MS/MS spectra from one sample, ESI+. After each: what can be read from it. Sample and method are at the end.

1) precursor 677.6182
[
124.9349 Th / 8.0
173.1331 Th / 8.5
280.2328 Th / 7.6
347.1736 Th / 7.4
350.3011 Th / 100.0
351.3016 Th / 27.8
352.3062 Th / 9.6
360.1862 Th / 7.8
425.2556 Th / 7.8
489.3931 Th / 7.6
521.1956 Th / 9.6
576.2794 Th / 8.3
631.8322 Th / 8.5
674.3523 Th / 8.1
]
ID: [2M+Na]+ of C20H41NO2; a weak lead is NAE 18:0, CCCCCCCCCCCCCCCCCC(=O)NCCO or something close to it. This ion alone may not settle the call. RT 469 s.
Fragment ions: 173.1331 = C13H17+

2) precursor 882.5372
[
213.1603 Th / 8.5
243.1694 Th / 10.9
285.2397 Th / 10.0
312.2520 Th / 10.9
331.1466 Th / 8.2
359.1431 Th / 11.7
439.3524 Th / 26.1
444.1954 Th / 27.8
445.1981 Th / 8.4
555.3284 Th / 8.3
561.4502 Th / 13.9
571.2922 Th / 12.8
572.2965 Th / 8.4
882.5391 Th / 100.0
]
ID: Likely Apratoxin D, CCC(C)C1C(=O)N2CCCC2C(=O)OC(C(C)CC(C)(C)C)CC(C)CC(O)C(C)C2=NC(C=C(C)C(=O)NC(Cc3ccc(OC)cc3)C(=O)N(C)C(C)C(=O)N1C)CS2 or a close isomer (C48H75N5O8S, [M+H]+). RT 479 s.
Chance of each structure for C48H75N5O8S [M+H]+: Apratoxin D, CCC(C)C1C(=O)N2CCCC2C(=O)OC(C(C)CC(C)(C)C)CC(C)CC(O)C(C)C2=NC(C=C(C)C(=O)NC(Cc3ccc(OC)cc3)C(=O)N(C)C(C)C(=O)N1C)CS2 (71%); not listed (29%)
Fragment ions: 213.1603 = C11H21N2O2+; 243.1694 = C12H23N2O3+; 285.2397 = C17H33O3+; 312.2520 = C18H34NO3+; 571.2922 = C30H43N4O5S+; 882.5391 = C48H76N5O8S+ (precursor)

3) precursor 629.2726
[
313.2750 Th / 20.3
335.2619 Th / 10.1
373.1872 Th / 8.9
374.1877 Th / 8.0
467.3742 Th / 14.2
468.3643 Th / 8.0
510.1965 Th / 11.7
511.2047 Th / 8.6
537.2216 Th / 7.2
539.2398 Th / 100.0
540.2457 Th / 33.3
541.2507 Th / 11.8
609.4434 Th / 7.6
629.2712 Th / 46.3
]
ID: Tentative composition C36H38N4NaO5+. A better scan would help confirm this. RT 540 s.

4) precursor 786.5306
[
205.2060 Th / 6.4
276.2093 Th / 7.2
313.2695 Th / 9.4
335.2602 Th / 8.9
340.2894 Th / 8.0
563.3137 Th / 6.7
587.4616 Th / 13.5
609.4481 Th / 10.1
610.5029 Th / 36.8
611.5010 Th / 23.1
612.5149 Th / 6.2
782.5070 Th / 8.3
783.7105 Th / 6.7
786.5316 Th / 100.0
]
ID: Tentative composition C42H77NO10P+. RT 558 s.
Fragment ions: 335.2602 = C21H35O3+; 610.5029 = C36H68NO6+ (loss of C6H9O4P); 786.5316 = C42H77NO10P+ (precursor)

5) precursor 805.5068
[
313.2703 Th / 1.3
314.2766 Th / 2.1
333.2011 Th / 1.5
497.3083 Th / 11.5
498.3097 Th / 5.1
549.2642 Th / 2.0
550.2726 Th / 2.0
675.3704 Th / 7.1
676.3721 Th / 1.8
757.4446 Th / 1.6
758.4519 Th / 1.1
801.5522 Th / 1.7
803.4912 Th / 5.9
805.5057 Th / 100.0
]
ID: C43H74NaO12+; most likely C43H74O12 as [M+Na]+. No structure assigned. A better scan would help confirm this. RT 574 s.
Fragment ions: 313.2703 = C19H37O3+; 333.2011 = C18H30NaO4+; 549.2642 = C27H42NaO10+; 675.3704 = C35H56NaO11+ (loss of C8H18O); 805.5057 = C43H74NaO12+ (precursor)

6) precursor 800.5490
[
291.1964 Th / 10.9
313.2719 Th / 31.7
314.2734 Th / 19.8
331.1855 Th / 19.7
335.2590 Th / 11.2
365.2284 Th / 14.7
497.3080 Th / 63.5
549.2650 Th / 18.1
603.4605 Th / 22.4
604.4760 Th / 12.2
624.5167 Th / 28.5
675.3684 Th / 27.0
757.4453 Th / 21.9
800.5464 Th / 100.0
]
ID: Tentative composition C43H78NO12+. This ion alone may not settle the call. RT 574 s.
Fragment ions: 291.1964 = C18H27O3+; 313.2719 = C19H37O3+; 335.2590 = C21H35O3+; 497.3080 = C27H45O8+; 603.4605 = C37H63O6+ (loss of C6H15NO6); 624.5167 = C37H70NO6+ (loss of C6H8O6); 800.5464 = C43H78NO12+ (precursor)

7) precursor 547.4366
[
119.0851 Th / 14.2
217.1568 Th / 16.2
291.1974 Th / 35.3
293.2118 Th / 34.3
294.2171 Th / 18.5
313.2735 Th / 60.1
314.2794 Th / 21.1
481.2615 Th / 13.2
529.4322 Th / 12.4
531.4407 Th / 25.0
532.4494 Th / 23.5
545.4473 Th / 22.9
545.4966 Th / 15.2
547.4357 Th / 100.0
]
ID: Tentative composition C34H59O5+. RT 606 s.

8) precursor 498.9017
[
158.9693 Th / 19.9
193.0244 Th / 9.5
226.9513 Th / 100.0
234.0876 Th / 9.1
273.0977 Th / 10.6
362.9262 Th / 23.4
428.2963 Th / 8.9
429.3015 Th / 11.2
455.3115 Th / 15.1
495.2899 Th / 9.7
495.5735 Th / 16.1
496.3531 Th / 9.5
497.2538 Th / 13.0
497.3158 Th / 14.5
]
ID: Reads as inorganic or metal-containing ion. A better scan would help confirm this. RT 624 s.

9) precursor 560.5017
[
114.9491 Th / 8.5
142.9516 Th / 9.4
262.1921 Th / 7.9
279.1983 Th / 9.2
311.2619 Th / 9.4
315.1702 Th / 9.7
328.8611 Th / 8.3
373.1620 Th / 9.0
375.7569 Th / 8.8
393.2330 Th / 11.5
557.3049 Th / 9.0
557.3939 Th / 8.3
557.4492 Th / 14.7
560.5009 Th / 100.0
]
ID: Tentative composition C34H67NNaO3+. This ion alone may not settle the call. RT 635 s.

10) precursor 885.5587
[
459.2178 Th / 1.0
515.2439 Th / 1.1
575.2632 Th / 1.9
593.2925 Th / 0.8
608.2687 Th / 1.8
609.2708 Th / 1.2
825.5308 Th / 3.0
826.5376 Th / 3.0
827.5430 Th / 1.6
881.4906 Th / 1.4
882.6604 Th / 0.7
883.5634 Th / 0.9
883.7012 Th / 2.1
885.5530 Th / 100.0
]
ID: Tentative composition C55H73N4O6+. This ion alone may not settle the call. RT 648 s.
Fragment ions: 575.2632 = C35H35N4O4+; 593.2925 = C38H41O6+; 608.2687 = C36H38N3O6+; 609.2708 = C35H37N4O6+; 825.5308 = C53H69N4O4+ (loss of C2H4O2); 885.5530 = C55H73N4O6+ (precursor)

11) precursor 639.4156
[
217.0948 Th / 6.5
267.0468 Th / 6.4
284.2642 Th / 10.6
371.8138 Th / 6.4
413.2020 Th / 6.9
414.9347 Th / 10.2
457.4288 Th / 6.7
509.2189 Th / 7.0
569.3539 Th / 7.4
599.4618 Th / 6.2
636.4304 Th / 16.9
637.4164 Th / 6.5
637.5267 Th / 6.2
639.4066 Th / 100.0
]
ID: Tentative composition C33H60NaO10+. A better scan would help confirm this. RT 703 s.

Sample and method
Organism or sample type: Cyanobacteria
Acquired on: maXis
Preparation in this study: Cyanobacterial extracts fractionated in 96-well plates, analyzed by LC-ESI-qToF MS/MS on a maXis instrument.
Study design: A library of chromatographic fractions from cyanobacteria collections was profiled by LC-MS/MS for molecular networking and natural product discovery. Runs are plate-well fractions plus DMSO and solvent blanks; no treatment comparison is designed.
Sample: method: LC-ESI-qToF MS/MS, maXis
Project: Cyanobacteria
Repository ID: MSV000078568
